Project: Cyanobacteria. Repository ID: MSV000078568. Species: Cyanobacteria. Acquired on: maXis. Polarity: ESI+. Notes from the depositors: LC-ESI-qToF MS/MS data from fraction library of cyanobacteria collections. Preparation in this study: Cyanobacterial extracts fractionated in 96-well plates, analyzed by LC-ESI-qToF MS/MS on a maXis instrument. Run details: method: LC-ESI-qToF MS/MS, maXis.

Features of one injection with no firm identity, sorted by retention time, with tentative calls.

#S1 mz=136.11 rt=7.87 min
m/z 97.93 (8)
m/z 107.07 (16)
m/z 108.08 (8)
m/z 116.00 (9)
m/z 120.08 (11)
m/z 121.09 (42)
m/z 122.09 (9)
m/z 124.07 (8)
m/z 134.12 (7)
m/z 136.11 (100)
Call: Best ion formula, uncertain: C9H14N+. Estimated probability 0.84.

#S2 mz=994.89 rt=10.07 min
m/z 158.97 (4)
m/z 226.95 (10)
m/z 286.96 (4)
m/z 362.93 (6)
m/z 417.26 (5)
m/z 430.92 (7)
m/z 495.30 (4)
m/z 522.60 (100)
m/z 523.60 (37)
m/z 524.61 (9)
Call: Best ion formula, uncertain: C64H116NO6+. This scan alone may not settle the call.

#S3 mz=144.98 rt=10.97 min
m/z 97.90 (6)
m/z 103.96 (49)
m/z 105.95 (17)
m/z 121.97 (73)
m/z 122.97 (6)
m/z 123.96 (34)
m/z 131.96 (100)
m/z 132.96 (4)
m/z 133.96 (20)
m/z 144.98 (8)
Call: Likely inorganic or metal-containing ion. Estimated probability 0.80.

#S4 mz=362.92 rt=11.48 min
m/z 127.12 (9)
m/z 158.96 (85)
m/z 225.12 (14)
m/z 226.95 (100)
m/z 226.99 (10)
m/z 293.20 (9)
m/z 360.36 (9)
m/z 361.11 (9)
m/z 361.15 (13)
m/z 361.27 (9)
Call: Likely inorganic or metal-containing ion. Estimated probability 0.80.

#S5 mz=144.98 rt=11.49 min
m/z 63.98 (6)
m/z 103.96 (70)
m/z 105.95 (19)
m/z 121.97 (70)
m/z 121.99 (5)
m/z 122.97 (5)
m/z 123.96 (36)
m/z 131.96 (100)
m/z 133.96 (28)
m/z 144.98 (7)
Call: Likely inorganic or metal-containing ion. Estimated probability 0.80.

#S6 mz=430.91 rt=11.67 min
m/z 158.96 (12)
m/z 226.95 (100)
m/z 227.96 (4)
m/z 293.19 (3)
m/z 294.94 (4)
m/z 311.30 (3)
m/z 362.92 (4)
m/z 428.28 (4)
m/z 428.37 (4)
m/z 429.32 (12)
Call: Likely inorganic or metal-containing ion. Estimated probability 0.80.

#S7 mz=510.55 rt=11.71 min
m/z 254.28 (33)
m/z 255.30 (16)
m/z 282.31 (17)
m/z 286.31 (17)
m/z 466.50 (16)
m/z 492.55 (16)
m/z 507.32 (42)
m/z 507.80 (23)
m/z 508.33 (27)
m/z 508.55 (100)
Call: Best ion formula, uncertain: C34H70NO+. The selected precursor is its M+2 isotope peak. Estimated probability 0.52.

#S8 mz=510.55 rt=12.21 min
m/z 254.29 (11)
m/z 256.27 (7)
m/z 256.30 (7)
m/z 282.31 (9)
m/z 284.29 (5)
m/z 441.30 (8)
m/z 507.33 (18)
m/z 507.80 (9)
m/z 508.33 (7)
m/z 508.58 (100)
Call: Best ion formula, uncertain: C34H70NO+. The selected precursor is its M+2 isotope peak.

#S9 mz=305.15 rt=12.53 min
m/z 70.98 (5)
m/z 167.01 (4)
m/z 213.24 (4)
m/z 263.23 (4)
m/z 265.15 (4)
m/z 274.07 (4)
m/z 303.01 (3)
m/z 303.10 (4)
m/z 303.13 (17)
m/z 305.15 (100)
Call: Best ion formula, uncertain: C16H22ClN4+.
